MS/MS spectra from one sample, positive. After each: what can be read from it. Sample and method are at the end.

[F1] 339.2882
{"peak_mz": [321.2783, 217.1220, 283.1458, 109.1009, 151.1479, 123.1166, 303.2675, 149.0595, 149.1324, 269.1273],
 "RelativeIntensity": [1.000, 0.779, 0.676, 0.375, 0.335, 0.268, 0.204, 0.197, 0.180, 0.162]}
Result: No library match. Formula: undetermined. Fragments with one fitting formula: 151.1479 C11H19+, 149.1324 C11H17+, 123.1166 C9H15+, 109.1009 C8H13+. Observed at 13.9 min.

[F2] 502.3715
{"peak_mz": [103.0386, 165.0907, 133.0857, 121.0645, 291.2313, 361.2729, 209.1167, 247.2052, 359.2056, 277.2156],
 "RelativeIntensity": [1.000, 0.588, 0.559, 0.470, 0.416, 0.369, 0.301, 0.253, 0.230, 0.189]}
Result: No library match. Formula: undetermined. Fragments with one fitting formula: 133.0857 C6H13O3+, 121.0645 C8H9O+, 103.0386 C4H7O3+. Often a marker: 133.0857 (polyethylene glycol unit); isomers are possible. Observed at 15.0 min.

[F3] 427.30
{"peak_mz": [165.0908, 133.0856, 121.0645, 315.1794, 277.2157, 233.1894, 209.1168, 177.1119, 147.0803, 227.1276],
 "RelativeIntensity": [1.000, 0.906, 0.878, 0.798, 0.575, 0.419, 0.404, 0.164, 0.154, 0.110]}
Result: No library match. Formula: undetermined. Fragments with one fitting formula: 133.0856 C6H13O3+, 121.0645 C8H9O+. Often a marker: 133.0856 (polyethylene glycol unit); isomers are possible. Observed at 14.5 min.

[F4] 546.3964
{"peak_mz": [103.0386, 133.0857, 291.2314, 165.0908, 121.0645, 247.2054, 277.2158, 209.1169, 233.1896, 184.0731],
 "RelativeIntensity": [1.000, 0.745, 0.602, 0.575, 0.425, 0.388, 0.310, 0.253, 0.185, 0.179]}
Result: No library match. Formula: undetermined. Fragments with one fitting formula: 133.0857 C6H13O3+, 121.0645 C8H9O+, 103.0386 C4H7O3+. Often a marker: 133.0857 (polyethylene glycol unit); isomers are possible. Observed at 14.6 min.

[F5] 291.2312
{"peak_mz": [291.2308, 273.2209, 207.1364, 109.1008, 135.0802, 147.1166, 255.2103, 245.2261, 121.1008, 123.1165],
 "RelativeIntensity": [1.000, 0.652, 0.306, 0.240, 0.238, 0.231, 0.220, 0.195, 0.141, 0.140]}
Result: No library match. Formula: undetermined. Fragments with one fitting formula: 147.1166 C11H15+, 135.0802 C9H11O+, 123.1165 C9H15+, 121.1008 C9H13+, 109.1008 C8H13+. Observed at 15.2 min.

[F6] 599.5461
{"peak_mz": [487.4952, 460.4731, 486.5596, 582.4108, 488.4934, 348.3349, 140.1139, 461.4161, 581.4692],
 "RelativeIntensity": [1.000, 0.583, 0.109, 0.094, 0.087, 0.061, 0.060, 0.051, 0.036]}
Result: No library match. Formula: undetermined. Observed at 14.4 min.

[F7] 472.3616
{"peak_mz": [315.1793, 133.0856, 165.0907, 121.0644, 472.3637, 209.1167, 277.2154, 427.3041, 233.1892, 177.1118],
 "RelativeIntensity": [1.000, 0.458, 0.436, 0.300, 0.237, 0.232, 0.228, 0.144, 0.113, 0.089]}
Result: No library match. Formula: undetermined. Fragments with one fitting formula: 133.0856 C6H13O3+, 121.0644 C8H9O+. Often a marker: 133.0856 (polyethylene glycol unit); isomers are possible. Observed at 14.3 min.

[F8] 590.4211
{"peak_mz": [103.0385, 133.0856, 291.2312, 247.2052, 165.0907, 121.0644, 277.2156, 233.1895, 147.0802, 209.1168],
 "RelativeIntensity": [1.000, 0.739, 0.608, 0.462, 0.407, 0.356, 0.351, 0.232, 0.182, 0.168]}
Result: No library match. Formula: undetermined. Fragments with one fitting formula: 133.0856 C6H13O3+, 121.0644 C8H9O+, 103.0385 C4H7O3+. Often a marker: 133.0856 (polyethylene glycol unit); isomers are possible. Observed at 14.0 min.

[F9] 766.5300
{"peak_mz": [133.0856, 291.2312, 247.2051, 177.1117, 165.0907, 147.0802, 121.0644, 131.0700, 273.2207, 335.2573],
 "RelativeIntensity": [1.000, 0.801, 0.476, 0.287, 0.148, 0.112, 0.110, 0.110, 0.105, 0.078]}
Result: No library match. Formula: undetermined. Fragments with one fitting formula: 133.0856 C6H13O3+, 131.0700 C6H11O3+, 121.0644 C8H9O+. Often a marker: 133.0856 (polyethylene glycol unit); isomers are possible. Observed at 15.1 min.

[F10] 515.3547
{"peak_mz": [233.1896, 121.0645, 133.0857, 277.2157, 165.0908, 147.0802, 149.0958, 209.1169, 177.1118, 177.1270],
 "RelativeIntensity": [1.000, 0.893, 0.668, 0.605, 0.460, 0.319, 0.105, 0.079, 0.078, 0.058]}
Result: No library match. Formula: undetermined. Fragments with one fitting formula: 149.0958 C10H13O+, 133.0857 C6H13O3+, 121.0645 C8H9O+. Often a marker: 133.0857 (polyethylene glycol unit); isomers are possible. Observed at 13.7 min.

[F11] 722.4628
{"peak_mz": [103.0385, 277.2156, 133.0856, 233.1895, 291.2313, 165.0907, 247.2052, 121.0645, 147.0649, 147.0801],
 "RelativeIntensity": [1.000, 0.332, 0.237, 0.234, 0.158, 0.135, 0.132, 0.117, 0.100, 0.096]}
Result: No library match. Formula: undetermined. Fragments with one fitting formula: 133.0856 C6H13O3+, 121.0645 C8H9O+, 103.0385 C4H7O3+. Often a marker: 133.0856 (polyethylene glycol unit); isomers are possible. Observed at 14.6 min.

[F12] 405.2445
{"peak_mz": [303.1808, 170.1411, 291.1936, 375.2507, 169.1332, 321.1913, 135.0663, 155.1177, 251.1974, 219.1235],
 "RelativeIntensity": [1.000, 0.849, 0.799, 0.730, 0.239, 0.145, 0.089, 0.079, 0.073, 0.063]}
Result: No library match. Formula: undetermined. Fragments with one fitting formula: 169.1332 C9H17N2O+, 155.1177 C8H15N2O+, 135.0663 C6H7N4+. Observed at 14.3 min.

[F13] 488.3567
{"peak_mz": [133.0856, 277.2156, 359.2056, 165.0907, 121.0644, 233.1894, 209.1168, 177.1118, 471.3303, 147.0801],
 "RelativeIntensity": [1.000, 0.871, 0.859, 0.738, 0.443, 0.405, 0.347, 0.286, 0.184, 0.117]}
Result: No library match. Formula: undetermined. Fragments with one fitting formula: 133.0856 C6H13O3+, 121.0644 C8H9O+. Often a marker: 133.0856 (polyethylene glycol unit); isomers are possible. Observed at 14.0 min.

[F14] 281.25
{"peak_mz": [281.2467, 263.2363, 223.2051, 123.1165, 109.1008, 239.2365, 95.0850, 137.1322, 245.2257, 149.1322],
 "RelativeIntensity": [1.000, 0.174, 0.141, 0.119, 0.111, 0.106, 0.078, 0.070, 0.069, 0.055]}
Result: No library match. Formula: undetermined. Observed at 15.3 min.

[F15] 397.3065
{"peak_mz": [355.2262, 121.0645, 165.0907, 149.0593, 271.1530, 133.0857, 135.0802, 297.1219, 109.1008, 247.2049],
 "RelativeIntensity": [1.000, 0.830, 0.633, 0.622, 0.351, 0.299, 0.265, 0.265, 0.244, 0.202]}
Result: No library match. Formula: undetermined. Fragments with one fitting formula: 135.0802 C9H11O+, 133.0857 C6H13O3+, 121.0645 C8H9O+, 109.1008 C8H13+. Often a marker: 133.0857 (polyethylene glycol unit); isomers are possible. Observed at 15.0 min.

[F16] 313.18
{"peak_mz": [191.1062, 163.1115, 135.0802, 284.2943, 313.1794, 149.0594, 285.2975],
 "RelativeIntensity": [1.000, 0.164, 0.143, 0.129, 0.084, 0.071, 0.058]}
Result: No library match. Formula: undetermined. Fragments with one fitting formula: 163.1115 C11H15O+, 135.0802 C9H11O+. Observed at 13.8 min.

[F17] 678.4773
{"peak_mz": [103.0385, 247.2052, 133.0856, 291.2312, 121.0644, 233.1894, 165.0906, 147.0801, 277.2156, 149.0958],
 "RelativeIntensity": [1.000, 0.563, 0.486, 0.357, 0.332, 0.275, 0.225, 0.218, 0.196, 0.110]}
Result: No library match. Formula: undetermined. Fragments with one fitting formula: 149.0958 C10H13O+, 133.0856 C6H13O3+, 121.0644 C8H9O+, 103.0385 C4H7O3+. Often a marker: 133.0856 (polyethylene glycol unit); isomers are possible. Observed at 14.4 min.

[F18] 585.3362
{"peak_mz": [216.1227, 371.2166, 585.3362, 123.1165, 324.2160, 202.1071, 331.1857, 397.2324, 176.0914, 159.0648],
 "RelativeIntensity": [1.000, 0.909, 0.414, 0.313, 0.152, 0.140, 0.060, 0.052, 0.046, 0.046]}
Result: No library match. Formula: undetermined. Fragments with one fitting formula: 123.1165 C9H15+. Observed at 14.3 min.

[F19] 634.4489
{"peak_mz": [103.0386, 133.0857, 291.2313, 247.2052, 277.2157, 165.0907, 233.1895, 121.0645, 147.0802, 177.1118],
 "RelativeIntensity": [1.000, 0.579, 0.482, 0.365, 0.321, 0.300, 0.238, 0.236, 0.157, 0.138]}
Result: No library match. Formula: undetermined. Fragments with one fitting formula: 133.0857 C6H13O3+, 121.0645 C8H9O+, 103.0386 C4H7O3+. Often a marker: 133.0857 (polyethylene glycol unit); isomers are possible. Observed at 15.1 min.

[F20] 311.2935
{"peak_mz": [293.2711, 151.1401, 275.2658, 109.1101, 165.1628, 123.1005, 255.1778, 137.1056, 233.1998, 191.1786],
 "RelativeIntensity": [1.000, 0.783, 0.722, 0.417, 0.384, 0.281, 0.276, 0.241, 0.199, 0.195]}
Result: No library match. Formula: undetermined. Fragments with one fitting formula: 165.1628 C12H21+. Observed at 13.6 min.

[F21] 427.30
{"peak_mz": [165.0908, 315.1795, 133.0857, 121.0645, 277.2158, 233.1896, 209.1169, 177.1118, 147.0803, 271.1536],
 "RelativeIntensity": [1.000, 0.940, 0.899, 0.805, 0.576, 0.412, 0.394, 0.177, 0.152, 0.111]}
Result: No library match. Formula: undetermined. Fragments with one fitting formula: 133.0857 C6H13O3+, 121.0645 C8H9O+. Often a marker: 133.0857 (polyethylene glycol unit); isomers are possible. Observed at 13.5 min.

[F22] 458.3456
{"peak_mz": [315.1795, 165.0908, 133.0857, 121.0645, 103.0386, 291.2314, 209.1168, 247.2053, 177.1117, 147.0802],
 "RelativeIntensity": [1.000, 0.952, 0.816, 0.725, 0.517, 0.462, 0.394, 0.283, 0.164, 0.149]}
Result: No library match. Formula: undetermined. Fragments with one fitting formula: 133.0857 C6H13O3+, 121.0645 C8H9O+, 103.0386 C4H7O3+. Often a marker: 133.0857 (polyethylene glycol unit); isomers are possible. Observed at 15.3 min.

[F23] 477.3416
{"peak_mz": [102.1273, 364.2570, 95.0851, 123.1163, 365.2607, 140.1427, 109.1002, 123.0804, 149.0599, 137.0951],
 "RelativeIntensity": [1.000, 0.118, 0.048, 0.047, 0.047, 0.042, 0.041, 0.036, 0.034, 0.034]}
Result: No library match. Formula: undetermined. Fragments with one fitting formula: 102.1273 C6H16N+. Observed at 14.1 min.

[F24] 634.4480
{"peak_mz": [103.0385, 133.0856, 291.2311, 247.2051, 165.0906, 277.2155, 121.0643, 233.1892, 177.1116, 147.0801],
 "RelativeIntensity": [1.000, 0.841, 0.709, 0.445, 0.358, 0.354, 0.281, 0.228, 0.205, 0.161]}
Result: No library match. Formula: undetermined. Fragments with one fitting formula: 133.0856 C6H13O3+, 121.0643 C8H9O+, 103.0385 C4H7O3+. Often a marker: 133.0856 (polyethylene glycol unit); isomers are possible. Observed at 14.1 min.

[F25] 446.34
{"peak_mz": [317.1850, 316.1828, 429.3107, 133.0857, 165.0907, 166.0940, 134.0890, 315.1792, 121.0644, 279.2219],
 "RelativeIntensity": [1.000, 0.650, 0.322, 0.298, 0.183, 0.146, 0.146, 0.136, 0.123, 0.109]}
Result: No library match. Formula: undetermined. Fragments with one fitting formula: 133.0857 C6H13O3+, 121.0644 C8H9O+. Often a marker: 133.0857 (polyethylene glycol unit); isomers are possible. Observed at 14.3 min.

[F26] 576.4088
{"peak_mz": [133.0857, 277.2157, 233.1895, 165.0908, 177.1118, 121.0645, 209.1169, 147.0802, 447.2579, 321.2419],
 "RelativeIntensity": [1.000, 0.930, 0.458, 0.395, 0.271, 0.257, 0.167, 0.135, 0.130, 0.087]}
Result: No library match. Formula: undetermined. Fragments with one fitting formula: 133.0857 C6H13O3+, 121.0645 C8H9O+. Often a marker: 133.0857 (polyethylene glycol unit); isomers are possible. Observed at 13.3 min.

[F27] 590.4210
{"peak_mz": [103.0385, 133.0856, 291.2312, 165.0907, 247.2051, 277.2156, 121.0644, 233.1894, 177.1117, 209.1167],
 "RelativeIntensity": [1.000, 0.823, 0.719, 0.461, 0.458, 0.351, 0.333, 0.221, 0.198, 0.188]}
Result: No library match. Formula: undetermined. Fragments with one fitting formula: 133.0856 C6H13O3+, 121.0644 C8H9O+, 103.0385 C4H7O3+. Often a marker: 133.0856 (polyethylene glycol unit); isomers are possible. Observed at 15.1 min.

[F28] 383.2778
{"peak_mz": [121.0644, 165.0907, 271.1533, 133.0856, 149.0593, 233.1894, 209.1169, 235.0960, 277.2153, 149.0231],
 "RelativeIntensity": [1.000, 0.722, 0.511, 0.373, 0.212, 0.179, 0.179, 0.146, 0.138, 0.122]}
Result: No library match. Formula: undetermined. Fragments with one fitting formula: 133.0856 C6H13O3+, 121.0644 C8H9O+. Often a marker: 133.0856 (polyethylene glycol unit); isomers are possible. Observed at 13.6 min.

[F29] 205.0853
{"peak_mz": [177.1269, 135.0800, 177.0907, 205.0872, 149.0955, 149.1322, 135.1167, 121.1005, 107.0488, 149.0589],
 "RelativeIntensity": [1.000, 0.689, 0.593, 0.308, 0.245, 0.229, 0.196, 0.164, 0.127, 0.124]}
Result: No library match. Formula: undetermined. Fragments with one fitting formula: 135.0800 C9H11O+, 107.0488 C7H7O+. Observed at 14.3 min.

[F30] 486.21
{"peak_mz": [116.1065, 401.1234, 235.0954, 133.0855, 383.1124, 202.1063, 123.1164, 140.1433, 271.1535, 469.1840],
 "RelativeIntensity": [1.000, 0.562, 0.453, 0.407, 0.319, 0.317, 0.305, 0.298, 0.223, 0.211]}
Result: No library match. Formula: undetermined. Fragments with one fitting formula: 140.1433 C9H18N+, 133.0855 C6H13O3+, 123.1164 C9H15+, 116.1065 C6H14NO+. Often a marker: 133.0855 (polyethylene glycol unit); isomers are possible. Observed at 13.6 min.

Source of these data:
Species: Homo sapiens
Mass spectrometer: LTQ Orbitrap Velos
Treatment: icMERS-CoV infection
Time: 36 h
Material: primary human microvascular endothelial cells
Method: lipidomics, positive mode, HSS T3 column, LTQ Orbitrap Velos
Extract: MPLEx chloroform phase (lipids)
Project: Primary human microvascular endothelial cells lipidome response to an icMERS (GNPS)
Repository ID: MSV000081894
